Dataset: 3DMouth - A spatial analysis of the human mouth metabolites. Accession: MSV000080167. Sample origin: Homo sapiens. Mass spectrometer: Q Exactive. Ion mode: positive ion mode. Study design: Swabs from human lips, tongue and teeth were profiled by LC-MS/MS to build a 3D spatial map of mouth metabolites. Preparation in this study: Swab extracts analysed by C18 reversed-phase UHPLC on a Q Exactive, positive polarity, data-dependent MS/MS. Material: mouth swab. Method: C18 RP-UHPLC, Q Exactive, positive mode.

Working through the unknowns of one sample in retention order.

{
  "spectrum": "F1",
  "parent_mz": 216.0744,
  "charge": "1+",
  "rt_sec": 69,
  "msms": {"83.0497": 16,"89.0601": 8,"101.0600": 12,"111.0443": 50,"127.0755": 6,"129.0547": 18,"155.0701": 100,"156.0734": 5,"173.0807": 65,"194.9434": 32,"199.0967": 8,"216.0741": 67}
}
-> The ion is C9H11N3NaO2+. This ion alone may not settle the call.

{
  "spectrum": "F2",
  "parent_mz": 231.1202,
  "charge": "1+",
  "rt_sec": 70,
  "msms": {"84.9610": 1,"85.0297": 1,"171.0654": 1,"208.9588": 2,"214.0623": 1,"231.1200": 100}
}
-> Ion formula probably C9H20NaO5+. A better scan would help confirm this.

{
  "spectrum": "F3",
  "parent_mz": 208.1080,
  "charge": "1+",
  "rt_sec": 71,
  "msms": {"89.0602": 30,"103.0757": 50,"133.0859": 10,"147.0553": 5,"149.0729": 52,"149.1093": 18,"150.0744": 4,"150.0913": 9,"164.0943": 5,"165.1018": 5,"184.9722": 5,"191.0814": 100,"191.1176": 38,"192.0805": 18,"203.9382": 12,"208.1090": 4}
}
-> Ion formula probably C10H14N3O2+.
Fragment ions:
  208.1090 C10H14N3O2+ (precursor)
  191.0814 C10H11N2O2+
  165.1018 C9H13N2O+
  150.0913 C9H12NO+
  147.0553 C8H7N2O+
  103.0757 C5H11O2+

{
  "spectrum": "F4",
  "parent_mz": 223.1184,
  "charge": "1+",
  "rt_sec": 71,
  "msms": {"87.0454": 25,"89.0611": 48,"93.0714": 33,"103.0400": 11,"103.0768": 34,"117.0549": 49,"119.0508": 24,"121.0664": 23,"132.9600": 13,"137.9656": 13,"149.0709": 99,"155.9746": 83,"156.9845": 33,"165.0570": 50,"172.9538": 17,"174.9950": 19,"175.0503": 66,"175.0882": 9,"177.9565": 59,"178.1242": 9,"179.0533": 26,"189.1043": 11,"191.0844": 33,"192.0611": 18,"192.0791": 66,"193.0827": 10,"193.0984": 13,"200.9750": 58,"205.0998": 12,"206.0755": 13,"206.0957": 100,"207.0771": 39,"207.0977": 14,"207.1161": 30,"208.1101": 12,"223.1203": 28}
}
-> The ion is C9H19O6+. A better scan would help confirm this. Much of the strong signal is not assigned to this ion.

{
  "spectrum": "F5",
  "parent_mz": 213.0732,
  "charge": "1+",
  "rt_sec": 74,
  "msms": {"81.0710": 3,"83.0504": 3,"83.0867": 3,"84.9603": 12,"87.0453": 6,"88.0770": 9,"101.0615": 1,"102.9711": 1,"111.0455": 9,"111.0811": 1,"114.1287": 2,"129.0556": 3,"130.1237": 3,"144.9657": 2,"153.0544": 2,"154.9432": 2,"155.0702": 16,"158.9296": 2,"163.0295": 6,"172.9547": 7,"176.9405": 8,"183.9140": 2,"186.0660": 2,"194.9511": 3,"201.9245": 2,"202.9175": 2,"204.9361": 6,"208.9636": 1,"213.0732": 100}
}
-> Ion formula probably C8H14NaO5+. A better scan would help confirm this.

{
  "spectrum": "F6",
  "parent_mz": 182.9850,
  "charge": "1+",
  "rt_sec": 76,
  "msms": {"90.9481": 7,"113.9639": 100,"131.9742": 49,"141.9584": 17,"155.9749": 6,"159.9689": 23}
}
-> Likely inorganic or metal-containing ion.

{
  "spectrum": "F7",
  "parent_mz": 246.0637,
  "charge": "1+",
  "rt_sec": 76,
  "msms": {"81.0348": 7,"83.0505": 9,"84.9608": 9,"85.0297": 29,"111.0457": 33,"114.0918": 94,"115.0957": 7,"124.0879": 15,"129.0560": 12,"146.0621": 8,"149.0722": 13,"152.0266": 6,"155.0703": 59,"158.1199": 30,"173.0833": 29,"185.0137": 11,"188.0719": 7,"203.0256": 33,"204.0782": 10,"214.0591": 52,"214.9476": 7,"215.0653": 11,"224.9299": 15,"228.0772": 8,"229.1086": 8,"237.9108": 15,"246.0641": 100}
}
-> Ion formula probably C10H13KN3O2+. This ion alone may not settle the call.
Fragment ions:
  246.0641 C10H13KN3O2+ (precursor)
  149.0722 C8H9N2O+
  124.0879 C6H10N3+
  114.0918 C6H12NO+
  85.0297 C4H5O2+
  81.0348 C5H5O+

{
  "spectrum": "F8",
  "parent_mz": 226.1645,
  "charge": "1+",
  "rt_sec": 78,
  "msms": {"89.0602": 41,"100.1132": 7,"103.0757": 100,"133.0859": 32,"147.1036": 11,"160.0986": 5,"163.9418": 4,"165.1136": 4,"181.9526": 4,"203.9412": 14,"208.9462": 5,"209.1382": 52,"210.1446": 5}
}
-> Likely COCCOCCOCCOCCO (C9H20O5, [M+NH4]+). Likely class: Organooxygen compounds.
Structure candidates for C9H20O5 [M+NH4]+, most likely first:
  COCCOCCOCCOCCO (81%)
  other (19%)
Fragment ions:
  209.1382 C9H21O5+
  165.1136 C7H17O4+
  103.0757 C5H11O2+ (piece *CCOCCOC)
  89.0602 C4H9O2+

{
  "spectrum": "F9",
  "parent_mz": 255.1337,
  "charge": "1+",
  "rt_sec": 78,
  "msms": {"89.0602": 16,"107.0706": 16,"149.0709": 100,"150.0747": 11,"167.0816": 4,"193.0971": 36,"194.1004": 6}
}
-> Tentatively Cc1ccc(NC(=O)OCCOCCO)cc1N or a related isomer (C12H18N2O4, [M+H]+). Likely class: Benzene and substituted derivatives.
Structure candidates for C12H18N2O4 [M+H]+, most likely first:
  Cc1ccc(NC(=O)OCCOCCO)cc1N (39%)
  Cc1ccc(N)cc1NC(=O)OCCOCCO (21%)
  Cc1c(N)cccc1NC(=O)OCCOCCO (15%)
  other (25%)
Fragment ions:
  193.0971 C10H13N2O2+
  167.0816 C8H11N2O2+
  149.0709 C8H9N2O+
  107.0706 C4H11O3+
  89.0602 C4H9O2+

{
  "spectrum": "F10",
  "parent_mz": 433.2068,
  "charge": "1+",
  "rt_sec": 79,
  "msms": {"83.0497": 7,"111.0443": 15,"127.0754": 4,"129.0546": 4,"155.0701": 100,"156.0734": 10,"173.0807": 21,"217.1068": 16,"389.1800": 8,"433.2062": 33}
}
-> Tentatively 1,4,7,14,17,20-hexaoxacyclohexacosane-8,13,21,26-tetrone, O=C1CCCCC(=O)OCCOCCOC(=O)CCCCC(=O)OCCOCCO1 (C20H32O10, [M+H]+). Likely class: Carboxylic acids and derivatives.
Structure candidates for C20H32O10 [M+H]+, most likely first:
  1,4,7,14,17,20-hexaoxacyclohexacosane-8,13,21,26-tetrone, O=C1CCCCC(=O)OCCOCCOC(=O)CCCCC(=O)OCCOCCO1 (67%)
  other (33%)
Fragment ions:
  433.2062 C20H33O10+ (precursor)
  389.1800 C18H29O9+
  217.1068 C10H17O5+
  173.0807 C8H13O4+
  129.0546 C6H9O3+
  127.0754 C7H11O2+
  111.0443 C6H7O2+
  83.0497 C5H7O+

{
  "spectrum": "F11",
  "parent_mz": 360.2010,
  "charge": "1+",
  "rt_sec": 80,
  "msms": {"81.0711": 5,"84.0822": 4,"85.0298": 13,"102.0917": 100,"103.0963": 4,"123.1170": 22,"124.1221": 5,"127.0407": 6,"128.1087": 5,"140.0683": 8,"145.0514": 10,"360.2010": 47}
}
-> C17H30NO7+; most likely C17H29NO7 as [M+H]+. No structure assigned. A better scan would help confirm this.
Structure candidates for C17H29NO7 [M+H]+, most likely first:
  CC1(C)CC(OC(=O)CC(CC(=O)O)C(=O)O)CC(C)(C)N1CCO (in silico) (11%)
  other (89%)
Fragment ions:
  360.2010 C17H30NO7+ (precursor)
  145.0514 C9H7NO+•
  123.1170 C9H15+
  102.0917 C5H12NO+
  81.0711 C6H9+

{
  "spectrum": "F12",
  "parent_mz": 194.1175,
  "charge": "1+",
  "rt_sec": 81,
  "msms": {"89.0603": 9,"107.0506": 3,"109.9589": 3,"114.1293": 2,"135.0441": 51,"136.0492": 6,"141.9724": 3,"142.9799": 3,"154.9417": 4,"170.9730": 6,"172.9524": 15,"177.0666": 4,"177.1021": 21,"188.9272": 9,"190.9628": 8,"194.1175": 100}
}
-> The ion is C11H16NO2+.

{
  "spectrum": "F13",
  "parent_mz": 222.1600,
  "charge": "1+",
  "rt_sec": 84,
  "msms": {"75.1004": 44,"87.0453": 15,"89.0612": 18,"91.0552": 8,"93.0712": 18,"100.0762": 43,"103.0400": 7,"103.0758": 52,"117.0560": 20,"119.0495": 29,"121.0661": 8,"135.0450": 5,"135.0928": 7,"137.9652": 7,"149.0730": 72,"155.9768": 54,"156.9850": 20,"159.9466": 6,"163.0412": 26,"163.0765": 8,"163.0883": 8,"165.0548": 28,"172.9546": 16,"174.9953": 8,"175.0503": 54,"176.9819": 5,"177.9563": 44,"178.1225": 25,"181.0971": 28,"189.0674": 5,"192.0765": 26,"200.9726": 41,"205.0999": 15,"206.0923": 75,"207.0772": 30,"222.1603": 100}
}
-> C12H20N3O+; most likely C12H19N3O as [M+H]+. No structure assigned. Much of the strong signal is not assigned to this ion.

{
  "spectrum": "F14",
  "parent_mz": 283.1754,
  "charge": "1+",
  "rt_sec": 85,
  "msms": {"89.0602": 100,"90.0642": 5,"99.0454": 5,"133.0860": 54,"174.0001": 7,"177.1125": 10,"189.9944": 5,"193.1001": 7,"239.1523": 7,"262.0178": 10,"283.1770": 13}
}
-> Likely Hexaethylene glycol, OCCOCCOCCOCCOCCOCCO (C12H26O7, [M+H]+). Likely class: Organooxygen compounds.
Structure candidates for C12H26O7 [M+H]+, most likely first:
  Hexaethylene glycol, OCCOCCOCCOCCOCCOCCO (81%)
  other (19%)
Fragment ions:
  283.1770 C12H27O7+ (precursor)
  177.1125 C8H17O4+ (piece *CCOCCOCCOCCO)
  89.0602 C4H9O2+ (piece *CCOCCO)

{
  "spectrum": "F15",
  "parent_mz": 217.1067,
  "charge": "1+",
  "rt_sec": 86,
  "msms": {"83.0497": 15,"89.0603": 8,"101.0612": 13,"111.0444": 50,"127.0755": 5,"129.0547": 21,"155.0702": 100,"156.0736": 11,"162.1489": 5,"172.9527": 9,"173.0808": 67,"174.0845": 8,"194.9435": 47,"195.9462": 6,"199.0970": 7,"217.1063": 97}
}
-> Tentatively Lactone G (AA-DEG), O=C1CCCCC(=O)OCCOCCO1 (C10H16O5, [M+H]+). A better scan would help confirm this.
Structure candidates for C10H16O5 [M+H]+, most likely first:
  Lactone G (AA-DEG), O=C1CCCCC(=O)OCCOCCO1 (57%)
  other (43%)
Fragment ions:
  217.1063 C10H17O5+ (precursor)
  199.0970 C10H15O4+
  173.0808 C8H13O4+
  129.0547 C6H9O3+
  127.0755 C7H11O2+
  111.0444 C6H7O2+
  89.0603 C4H9O2+
  83.0497 C5H7O+

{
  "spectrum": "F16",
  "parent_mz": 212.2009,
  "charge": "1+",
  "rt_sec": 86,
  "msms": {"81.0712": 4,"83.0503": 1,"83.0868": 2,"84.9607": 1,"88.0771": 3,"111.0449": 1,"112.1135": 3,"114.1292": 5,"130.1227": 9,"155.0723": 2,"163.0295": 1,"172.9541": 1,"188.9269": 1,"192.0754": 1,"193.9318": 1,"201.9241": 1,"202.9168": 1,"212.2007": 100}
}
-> The ion is C13H26NO+. A better scan would help confirm this.
